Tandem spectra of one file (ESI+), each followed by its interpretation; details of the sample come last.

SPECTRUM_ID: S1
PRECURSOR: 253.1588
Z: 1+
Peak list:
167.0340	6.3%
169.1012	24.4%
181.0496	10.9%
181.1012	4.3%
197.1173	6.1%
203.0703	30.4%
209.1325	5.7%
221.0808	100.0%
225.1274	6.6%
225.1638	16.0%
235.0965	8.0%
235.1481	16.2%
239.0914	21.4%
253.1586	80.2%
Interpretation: The ion is C18H21O+. May be an in-source fragment. Some main peaks are unassigned, so the spectrum may be mixed. RT 2063 s.

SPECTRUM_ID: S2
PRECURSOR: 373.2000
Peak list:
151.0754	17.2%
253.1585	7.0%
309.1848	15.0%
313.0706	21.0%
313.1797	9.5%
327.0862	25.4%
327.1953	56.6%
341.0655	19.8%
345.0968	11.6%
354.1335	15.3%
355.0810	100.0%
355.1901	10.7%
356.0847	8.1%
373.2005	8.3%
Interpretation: Ion formula probably C22H29O5+. Another ion of the same compound would help confirm this. RT 2065 s.

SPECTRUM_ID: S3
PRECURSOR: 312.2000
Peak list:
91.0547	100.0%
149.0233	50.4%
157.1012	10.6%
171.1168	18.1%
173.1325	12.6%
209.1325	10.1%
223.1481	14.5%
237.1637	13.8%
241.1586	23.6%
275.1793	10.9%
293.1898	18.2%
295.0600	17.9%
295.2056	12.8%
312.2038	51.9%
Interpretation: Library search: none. Formula: undetermined. By mass alone: 91.0547 C7H7+. RT 2071 s.

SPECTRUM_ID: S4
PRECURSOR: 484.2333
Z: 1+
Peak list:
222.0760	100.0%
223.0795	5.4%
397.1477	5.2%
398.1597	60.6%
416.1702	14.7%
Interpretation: Likely formula C27H33NO7 ([M+H]+, ion C27H34NO7+). Confidence 0.86. RT 2072 s.
Annotated peaks: 416.1702 C22H26NO7+ loss of C5H8; 398.1597 C22H24NO6+ loss of C5H10O; 222.0760 C11H12NO4+

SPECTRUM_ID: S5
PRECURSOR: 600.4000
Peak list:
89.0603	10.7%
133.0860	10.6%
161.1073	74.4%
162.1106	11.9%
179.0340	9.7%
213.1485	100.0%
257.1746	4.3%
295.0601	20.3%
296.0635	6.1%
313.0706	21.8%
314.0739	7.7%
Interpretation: Likely formula C28H54O12 ([M+NH4]+, ion C28H58NO12+). RT 2072 s.

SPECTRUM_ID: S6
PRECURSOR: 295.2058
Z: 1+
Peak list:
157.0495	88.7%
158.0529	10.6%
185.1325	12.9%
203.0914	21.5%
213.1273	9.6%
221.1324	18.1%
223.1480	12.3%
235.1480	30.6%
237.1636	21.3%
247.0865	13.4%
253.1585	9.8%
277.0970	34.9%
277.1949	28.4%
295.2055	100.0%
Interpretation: Ion formula probably C21H27O+. RT 2074 s.

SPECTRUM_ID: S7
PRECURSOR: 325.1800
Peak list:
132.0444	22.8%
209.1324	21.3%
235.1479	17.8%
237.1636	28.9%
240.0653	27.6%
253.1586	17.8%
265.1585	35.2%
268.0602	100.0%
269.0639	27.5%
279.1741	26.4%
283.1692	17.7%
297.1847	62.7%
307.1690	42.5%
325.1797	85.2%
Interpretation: The ion is C21H25O3+. Confidence 1.00. RT 2079 s.
Annotated peaks: 325.1797 C21H25O3+ (precursor); 307.1690 C21H23O2+ loss of H2O; 297.1847 C20H25O2+ loss of CO; 283.1692 C19H23O2+ loss of C2H2O; 279.1741 C20H23O+ loss of CH2O2; 265.1585 C19H21O+ loss of C2H4O2; 253.1586 C18H21O+ loss of C3H4O2; 237.1636 C18H21+ loss of C3H4O3; 235.1479 C18H19+ loss of C3H6O3; 209.1324 C16H17+

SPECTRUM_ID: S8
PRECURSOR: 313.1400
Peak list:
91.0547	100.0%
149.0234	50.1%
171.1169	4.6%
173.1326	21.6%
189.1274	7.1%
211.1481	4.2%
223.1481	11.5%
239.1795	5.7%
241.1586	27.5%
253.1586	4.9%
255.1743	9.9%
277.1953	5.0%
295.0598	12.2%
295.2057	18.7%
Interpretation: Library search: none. Candidate ion formulas, none certain: C14H21N2O6+ (49% of fragment height). By mass alone: 173.1326 C13H17+, 91.0547 C7H7+. RT 2086 s.

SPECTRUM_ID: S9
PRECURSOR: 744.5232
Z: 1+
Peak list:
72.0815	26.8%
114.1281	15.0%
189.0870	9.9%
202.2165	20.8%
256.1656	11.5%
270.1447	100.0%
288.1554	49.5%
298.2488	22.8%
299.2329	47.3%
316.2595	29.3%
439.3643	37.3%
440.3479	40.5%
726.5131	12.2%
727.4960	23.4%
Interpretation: Likely formula C36H69N7O9 ([M+H]+, ion C36H70N7O9+). Confidence 0.90. RT 2089 s.
Annotated peaks: 727.4960 C36H67N6O9+ loss of NH3; 726.5131 C36H68N7O8+ loss of H2O; 316.2595 C16H34N3O3+; 299.2329 C16H31N2O3+; 298.2488 C16H32N3O2+; 288.1554 C12H22N3O5+; 270.1447 C12H20N3O4+; 256.1656 C12H22N3O3+; 202.2165 C12H28NO+; 189.0870 C7H13N2O4+; 114.1281 C7H16N+; 72.0815 C4H10N+

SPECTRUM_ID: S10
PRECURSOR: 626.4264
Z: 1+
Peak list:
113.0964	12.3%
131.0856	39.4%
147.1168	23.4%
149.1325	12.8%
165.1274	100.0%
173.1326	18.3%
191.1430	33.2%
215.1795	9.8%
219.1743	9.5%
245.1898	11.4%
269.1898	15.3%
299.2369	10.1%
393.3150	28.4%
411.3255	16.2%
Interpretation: Likely formula C34H56O9 ([M+NH4]+, ion C34H60NO9+). Confidence 0.78. RT 2090 s.
Annotated peaks: 299.2369 C21H31O+; 269.1898 C19H25O+; 245.1898 C17H25O+; 219.1743 C15H23O+; 215.1795 C16H23+; 191.1430 C13H19O+; 173.1326 C13H17+; 165.1274 C11H17O+; 149.1325 C11H17+; 147.1168 C11H15+; 131.0856 C10H11+; 113.0964 C7H13O+

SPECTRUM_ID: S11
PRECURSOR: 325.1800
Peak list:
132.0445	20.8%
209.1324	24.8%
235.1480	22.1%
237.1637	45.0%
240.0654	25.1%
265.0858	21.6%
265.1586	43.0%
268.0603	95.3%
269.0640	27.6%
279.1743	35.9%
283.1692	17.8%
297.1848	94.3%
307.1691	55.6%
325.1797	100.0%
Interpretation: The ion is C21H25O3+. Confidence 1.00. RT 2095 s.
Annotated peaks: 325.1797 C21H25O3+ (precursor); 307.1691 C21H23O2+ loss of H2O; 297.1848 C20H25O2+ loss of CO; 283.1692 C19H23O2+ loss of C2H2O; 279.1743 C20H23O+ loss of CH2O2; 265.1586 C19H21O+ loss of C2H4O2; 237.1637 C18H21+ loss of C3H4O3; 235.1480 C18H19+ loss of C3H6O3; 209.1324 C16H17+

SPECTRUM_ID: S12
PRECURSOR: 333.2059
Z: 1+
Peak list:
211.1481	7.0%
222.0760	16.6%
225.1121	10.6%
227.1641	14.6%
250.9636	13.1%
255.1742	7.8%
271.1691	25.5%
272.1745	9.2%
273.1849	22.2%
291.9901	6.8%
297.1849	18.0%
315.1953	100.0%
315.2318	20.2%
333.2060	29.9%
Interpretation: Likely formula C20H28O4 ([M+H]+, ion C20H29O4+). Confidence 0.83. RT 2096 s.
Ranked candidates for C20H28O4 [M+H]+: Glaucocalyxin A, C=C1C(=O)C23C(O)CC4C(C)(C)C(=O)CCC4(C)C2CCC1C3O (0.14); 19-Norcorticosterone, CC12CC(O)C3C4CCC(=O)C=C4CCC3C1CCC2C(=O)CO (0.10); none of these (0.76)
Annotated peaks: 333.2060 C20H29O4+ (precursor); 315.1953 C20H27O3+ loss of H2O; 297.1849 C20H25O2+ loss of 2 H2O; 273.1849 C18H25O2+ loss of C2H4O2; 271.1691 C18H23O2+ loss of C2H6O2; 255.1742 C18H23O+ loss of C2H6O3; 227.1641 C13H23O3+; 225.1121 C12H17O4+; 211.1481 C16H19+

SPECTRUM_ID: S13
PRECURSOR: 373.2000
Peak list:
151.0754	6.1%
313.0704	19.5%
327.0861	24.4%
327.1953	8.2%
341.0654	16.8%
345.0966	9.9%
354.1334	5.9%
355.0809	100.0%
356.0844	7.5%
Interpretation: Ion formula probably C22H29O5+. Another ion of the same compound would help confirm this. Some main peaks are unassigned, so the spectrum may be mixed. RT 2098 s.

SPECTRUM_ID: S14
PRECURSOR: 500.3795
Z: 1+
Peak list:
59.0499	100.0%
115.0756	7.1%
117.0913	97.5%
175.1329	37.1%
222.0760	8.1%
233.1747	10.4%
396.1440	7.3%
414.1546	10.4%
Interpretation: Likely PPG (8), CC(O)COC(C)COC(C)COC(C)COC(C)COC(C)COC(C)COC(C)CO (C24H50O9, [M+NH4]+). Confidence 0.71. RT 2101 s.
Ranked candidates for C24H50O9 [M+NH4]+: PPG (8), CC(O)COC(C)COC(C)COC(C)COC(C)COC(C)COC(C)COC(C)CO (0.71); CC(O)COC(C)COC(C)COC(C)COCC(C)OCC(C)OCC(C)OCC(C)O (0.06); none of these (0.23)
Annotated peaks: 233.1747 C12H25O4+; 175.1329 C9H19O3+; 117.0913 C6H13O2+; 115.0756 C6H11O2+; 59.0499 C3H7O+

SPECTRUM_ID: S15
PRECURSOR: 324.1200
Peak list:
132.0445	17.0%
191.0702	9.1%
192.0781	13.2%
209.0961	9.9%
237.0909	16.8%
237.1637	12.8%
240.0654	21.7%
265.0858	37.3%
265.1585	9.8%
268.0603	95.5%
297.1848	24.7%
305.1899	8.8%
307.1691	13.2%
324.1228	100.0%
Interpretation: Likely calcium adduct ion: CaC11H23N3O4Na+. Confidence 0.57. RT 2101 s.

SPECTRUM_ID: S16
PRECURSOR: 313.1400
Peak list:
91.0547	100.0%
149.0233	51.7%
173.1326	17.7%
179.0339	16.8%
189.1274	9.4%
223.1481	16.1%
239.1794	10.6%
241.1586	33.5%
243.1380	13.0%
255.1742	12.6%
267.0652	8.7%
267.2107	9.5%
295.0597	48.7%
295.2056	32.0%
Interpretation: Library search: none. Formula: undetermined. By mass alone: 173.1326 C13H17+, 91.0547 C7H7+. RT 2104 s.

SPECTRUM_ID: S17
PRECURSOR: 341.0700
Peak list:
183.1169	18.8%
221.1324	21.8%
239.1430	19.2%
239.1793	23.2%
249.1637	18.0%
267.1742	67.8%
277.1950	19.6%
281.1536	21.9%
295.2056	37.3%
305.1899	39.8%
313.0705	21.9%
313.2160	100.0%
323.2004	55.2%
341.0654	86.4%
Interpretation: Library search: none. Formula: undetermined. RT 2106 s.

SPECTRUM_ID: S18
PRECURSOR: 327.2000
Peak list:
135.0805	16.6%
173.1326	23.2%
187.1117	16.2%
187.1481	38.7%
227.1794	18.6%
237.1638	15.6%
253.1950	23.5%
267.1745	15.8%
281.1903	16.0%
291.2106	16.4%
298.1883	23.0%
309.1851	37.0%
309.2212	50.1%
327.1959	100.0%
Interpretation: Likely calcium adduct ion: CaC17H34NCl+. Confidence 0.61. RT 2107 s.

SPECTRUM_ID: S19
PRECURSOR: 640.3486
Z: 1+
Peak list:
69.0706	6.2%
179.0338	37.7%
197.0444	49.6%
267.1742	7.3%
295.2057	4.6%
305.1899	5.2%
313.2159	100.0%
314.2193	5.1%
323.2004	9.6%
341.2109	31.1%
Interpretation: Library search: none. Candidate ion formulas, none certain: C36H50NO9+ (96% of fragment height). By mass alone: 69.0706 C5H9+. RT 2108 s.

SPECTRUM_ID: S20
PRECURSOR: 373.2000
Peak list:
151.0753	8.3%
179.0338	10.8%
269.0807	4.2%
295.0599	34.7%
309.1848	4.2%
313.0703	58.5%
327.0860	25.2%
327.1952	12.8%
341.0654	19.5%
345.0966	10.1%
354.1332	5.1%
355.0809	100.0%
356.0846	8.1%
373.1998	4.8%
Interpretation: Ion formula probably C22H29O5+. Another ion of the same compound would help confirm this. Some main peaks are unassigned, so the spectrum may be mixed. RT 2114 s.

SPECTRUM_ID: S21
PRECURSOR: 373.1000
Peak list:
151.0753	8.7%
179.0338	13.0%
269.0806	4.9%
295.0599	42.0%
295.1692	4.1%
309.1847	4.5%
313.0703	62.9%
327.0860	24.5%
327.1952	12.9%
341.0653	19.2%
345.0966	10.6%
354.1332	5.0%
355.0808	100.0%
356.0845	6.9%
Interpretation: Likely calcium adduct ion: CaC15H25O6S+. Confidence 0.58. RT 2115 s.

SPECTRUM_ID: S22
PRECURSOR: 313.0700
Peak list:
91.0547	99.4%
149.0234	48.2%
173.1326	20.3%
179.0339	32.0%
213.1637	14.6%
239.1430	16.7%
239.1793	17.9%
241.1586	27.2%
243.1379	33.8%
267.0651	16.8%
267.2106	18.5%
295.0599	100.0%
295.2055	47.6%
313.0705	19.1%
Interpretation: Likely formula C17H12O6 ([M+H]+, ion C17H13O6+). Confidence 0.75. RT 2120 s.
Annotated peaks: 313.0705 C17H13O6+ (precursor); 295.0599 C17H11O5+ loss of H2O; 267.0651 C16H11O4+ loss of CH2O2; 179.0339 C9H7O4+; 149.0234 C8H5O3+; 91.0547 C7H7+

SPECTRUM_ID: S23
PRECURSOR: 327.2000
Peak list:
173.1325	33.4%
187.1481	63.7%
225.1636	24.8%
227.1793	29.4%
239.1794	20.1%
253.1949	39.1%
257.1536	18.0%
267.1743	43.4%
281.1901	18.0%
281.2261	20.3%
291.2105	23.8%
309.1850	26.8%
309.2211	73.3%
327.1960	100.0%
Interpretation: Likely calcium adduct ion: CaC17H34NCl+. Confidence 0.61. RT 2123 s.

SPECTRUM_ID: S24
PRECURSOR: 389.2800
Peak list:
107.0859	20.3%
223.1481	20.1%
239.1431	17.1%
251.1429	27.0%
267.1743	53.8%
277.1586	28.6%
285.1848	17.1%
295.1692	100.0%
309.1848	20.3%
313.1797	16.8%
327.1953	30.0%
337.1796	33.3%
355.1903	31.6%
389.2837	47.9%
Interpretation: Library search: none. Formula: undetermined. By mass alone: 107.0859 C8H11+. RT 2123 s.

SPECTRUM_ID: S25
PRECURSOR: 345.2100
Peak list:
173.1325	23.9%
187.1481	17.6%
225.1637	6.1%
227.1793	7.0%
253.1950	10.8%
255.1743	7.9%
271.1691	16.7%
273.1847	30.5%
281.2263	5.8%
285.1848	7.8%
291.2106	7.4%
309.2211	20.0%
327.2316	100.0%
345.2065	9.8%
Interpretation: Likely calcium adduct ion: CaC17H36NOCl+. Confidence 0.63. RT 2126 s.

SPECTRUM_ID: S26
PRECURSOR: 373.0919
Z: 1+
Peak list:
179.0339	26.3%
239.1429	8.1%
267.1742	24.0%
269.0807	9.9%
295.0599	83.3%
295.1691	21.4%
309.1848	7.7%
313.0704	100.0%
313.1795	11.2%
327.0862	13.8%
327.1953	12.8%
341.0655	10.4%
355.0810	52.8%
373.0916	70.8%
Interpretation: Likely formula C19H16O8 ([M+H]+, ion C19H17O8+). Confidence 0.85. RT 2127 s.
Annotated peaks: 373.0916 C19H17O8+ (precursor); 355.0810 C19H15O7+ loss of H2O; 341.0655 C18H13O7+ loss of CH4O; 327.0862 C18H15O6+ loss of CH2O2; 313.0704 C17H13O6+ loss of C2H4O2; 295.0599 C17H11O5+ loss of C2H6O3; 269.0807 C16H13O4+; 179.0339 C9H7O4+

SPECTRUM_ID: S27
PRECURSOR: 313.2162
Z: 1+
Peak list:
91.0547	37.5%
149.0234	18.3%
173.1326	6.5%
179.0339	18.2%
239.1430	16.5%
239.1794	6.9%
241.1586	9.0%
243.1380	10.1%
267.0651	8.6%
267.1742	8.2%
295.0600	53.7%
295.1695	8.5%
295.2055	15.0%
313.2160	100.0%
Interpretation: The ion is C21H29O2+. Confidence 0.95. RT 2129 s.
Annotated peaks: 313.2160 C21H29O2+ (precursor); 295.2055 C21H27O+ loss of H2O; 267.1742 C19H23O+ loss of C2H6O; 243.1380 C16H19O2+ loss of C5H10; 241.1586 C17H21O+ loss of C4H8O; 239.1794 C18H23+ loss of C3H6O2; 239.1430 C17H19O+ loss of C4H10O; 173.1326 C13H17+; 91.0547 C7H7+

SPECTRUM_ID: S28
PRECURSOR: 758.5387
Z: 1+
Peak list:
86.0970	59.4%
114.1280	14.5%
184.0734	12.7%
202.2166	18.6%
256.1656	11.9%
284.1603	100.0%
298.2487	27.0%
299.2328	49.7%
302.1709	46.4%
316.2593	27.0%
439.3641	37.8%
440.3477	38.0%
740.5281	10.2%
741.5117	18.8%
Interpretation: [M+H]+ of C37H71N7O9; a weak lead is Aspercryptin A1, CCCCCCCCCCC(CO)NC(=O)C(CC(N)=O)NC(=O)C(CCCCCC)NC(=O)C(NC(=O)C(NC(=O)C(N)CO)C(C)O)C(C)CC or something close to it. Confidence 0.51. RT 2129 s.
Ranked candidates for C37H71N7O9 [M+H]+: Aspercryptin A1, CCCCCCCCCCC(CO)NC(=O)C(CC(N)=O)NC(=O)C(CCCCCC)NC(=O)C(NC(=O)C(NC(=O)C(N)CO)C(C)O)C(C)CC (0.41); none of these (0.59)
Annotated peaks: 741.5117 C37H69N6O9+ loss of NH3; 740.5281 C37H70N7O8+ loss of H2O; 316.2593 C16H34N3O3+; 302.1709 C13H24N3O5+; 299.2328 C16H31N2O3+; 298.2487 C16H32N3O2+; 284.1603 C13H22N3O4+; 256.1656 C12H22N3O3+; 202.2166 C12H28NO+; 184.0734 C9H12O4+•; 114.1280 C7H16N+; 86.0970 C5H12N+

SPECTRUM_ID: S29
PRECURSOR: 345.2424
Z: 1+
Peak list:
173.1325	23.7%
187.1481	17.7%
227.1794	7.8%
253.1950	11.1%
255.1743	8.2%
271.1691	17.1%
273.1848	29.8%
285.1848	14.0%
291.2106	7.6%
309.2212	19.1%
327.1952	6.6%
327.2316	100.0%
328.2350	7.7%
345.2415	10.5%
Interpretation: The ion is C22H33O3+. This scan alone may not settle the call. Confidence 0.91. RT 2132 s.
Annotated peaks: 345.2415 C22H33O3+ (precursor); 327.2316 C22H31O2+ loss of H2O; 309.2212 C22H29O+ loss of 2 H2O; 291.2106 C22H27+ loss of 3 H2O; 285.1848 C19H25O2+ loss of C3H8O; 273.1848 C18H25O2+ loss of C4H8O; 271.1691 C18H23O2+ loss of C4H10O; 255.1743 C18H23O+ loss of C4H10O2; 253.1950 C19H25+ loss of C3H8O3; 227.1794 C17H23+; 187.1481 C14H19+; 173.1325 C13H17+

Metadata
Sample origin: Aspergillus nidulans
Instrument: Q Exactive
Preparation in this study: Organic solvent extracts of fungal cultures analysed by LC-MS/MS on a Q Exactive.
Sample: genotype: wild type; extract: organic solvent extract; strain: FGSC A4
Project: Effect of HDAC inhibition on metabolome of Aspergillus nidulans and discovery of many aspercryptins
Tags: HDAC inhibition, natural products, Secondary Metabolites, aspercryptin, fellutamide
